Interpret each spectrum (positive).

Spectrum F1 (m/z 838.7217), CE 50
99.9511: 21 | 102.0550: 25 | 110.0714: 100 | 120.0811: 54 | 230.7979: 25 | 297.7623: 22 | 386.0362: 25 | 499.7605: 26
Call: Low-mass fragments fit 120.0811 C8H10N+, 110.0714 C5H8N3+, 102.0550 C4H8NO2+. The spectrum may be mixed. tR 17.0 min.

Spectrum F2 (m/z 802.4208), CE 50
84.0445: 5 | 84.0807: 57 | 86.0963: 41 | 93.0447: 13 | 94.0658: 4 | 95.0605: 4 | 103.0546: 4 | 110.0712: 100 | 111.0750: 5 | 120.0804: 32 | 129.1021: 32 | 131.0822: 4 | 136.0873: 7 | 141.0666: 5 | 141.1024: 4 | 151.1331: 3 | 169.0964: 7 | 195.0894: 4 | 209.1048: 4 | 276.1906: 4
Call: Low-mass fragments fit 136.0873 C7H10N3+, 129.1021 C6H13N2O+, 120.0804 C8H10N+, 110.0712 C5H8N3+, 93.0447 C5H5N2+, 86.0963 C5H12N+, 84.0807 C5H10N+, 84.0445 C4H6NO+. The spectrum may be mixed. tR 17.1 min.

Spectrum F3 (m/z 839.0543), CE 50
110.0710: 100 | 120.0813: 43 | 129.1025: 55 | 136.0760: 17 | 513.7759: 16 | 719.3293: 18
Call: Low-mass fragments fit 136.0760 C8H10NO+, 129.1025 C6H13N2O+, 110.0710 C5H8N3+. The spectrum may be mixed. tR 17.1 min.

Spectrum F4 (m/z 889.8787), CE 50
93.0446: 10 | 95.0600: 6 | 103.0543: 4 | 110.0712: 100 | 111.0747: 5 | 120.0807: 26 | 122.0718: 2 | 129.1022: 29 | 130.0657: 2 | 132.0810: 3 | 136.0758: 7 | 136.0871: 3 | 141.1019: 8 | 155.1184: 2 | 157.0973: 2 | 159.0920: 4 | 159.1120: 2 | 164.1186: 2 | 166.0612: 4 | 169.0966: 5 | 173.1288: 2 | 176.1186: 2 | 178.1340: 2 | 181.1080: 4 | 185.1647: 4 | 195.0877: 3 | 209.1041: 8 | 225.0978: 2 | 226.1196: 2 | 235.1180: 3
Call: Low-mass fragments fit 169.0966 C8H13N2O2+, 141.1019 C7H13N2O+, 136.0758 C8H10NO+, 129.1022 C6H13N2O+, 120.0807 C8H10N+, 110.0712 C5H8N3+, 95.0600 C5H7N2+, 93.0446 C5H5N2+. The spectrum may be mixed. tR 17.1 min.

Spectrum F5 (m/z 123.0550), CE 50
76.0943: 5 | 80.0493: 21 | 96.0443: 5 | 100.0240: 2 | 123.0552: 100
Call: Tentatively Nicotinamide, NC(=O)c1cccnc1 or a related isomer (C6H6N2O, [M+H]+). Class: Pyridines and derivatives. (p = 0.61). tR 17.0 min.
Ranked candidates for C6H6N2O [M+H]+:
Nicotinamide, NC(=O)c1cccnc1 (44%)
Isonicotinamide, NC(=O)c1ccncc1 (8%)
not listed (48%)
Peak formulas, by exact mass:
123.0552 = C6H7N2O+ (precursor)
96.0443 = C5H6NO+ loss of HCN
80.0493 = C5H6N+ loss of HNCO

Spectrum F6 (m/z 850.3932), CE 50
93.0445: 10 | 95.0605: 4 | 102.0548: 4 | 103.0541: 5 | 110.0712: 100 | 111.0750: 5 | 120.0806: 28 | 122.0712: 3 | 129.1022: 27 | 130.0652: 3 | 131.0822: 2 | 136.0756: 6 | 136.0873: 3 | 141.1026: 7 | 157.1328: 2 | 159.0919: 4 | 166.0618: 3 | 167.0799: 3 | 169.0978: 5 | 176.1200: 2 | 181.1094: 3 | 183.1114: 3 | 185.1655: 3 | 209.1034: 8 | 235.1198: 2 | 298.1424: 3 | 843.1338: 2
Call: Low-mass fragments fit 141.1026 C7H13N2O+, 136.0756 C8H10NO+, 129.1022 C6H13N2O+, 120.0806 C8H10N+, 110.0712 C5H8N3+, 103.0541 C8H7+, 93.0445 C5H5N2+. The spectrum may be mixed. tR 17.1 min.

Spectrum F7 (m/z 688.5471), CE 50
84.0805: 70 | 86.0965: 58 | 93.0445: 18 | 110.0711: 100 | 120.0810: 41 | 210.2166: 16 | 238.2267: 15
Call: Low-mass fragments fit 120.0810 C8H10N+, 110.0711 C5H8N3+, 93.0445 C5H5N2+, 86.0965 C5H12N+, 84.0805 C5H10N+. tR 17.0 min.

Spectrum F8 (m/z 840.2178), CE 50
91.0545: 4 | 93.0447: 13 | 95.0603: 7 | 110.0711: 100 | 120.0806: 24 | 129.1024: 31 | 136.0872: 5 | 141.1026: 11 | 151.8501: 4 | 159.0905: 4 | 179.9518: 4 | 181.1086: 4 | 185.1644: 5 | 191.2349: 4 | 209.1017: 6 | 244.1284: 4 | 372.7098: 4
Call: Low-mass fragments fit 141.1026 C7H13N2O+, 136.0872 C7H10N3+, 129.1024 C6H13N2O+, 120.0806 C8H10N+, 110.0711 C5H8N3+, 95.0603 C5H7N2+, 93.0447 C5H5N2+. The spectrum may be mixed. tR 17.1 min.

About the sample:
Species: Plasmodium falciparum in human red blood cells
Acquired on: Thermo Orbitrap Exploris 240
Sample: material: red blood cells; strain: PfD7-GFP; treatment: vehicle (DMSO); health: infected; time: 8 h; chromatography: HILIC; Atlantis Premier BEH Z-HILIC (100 x 2.1mm, 1.7um)
Data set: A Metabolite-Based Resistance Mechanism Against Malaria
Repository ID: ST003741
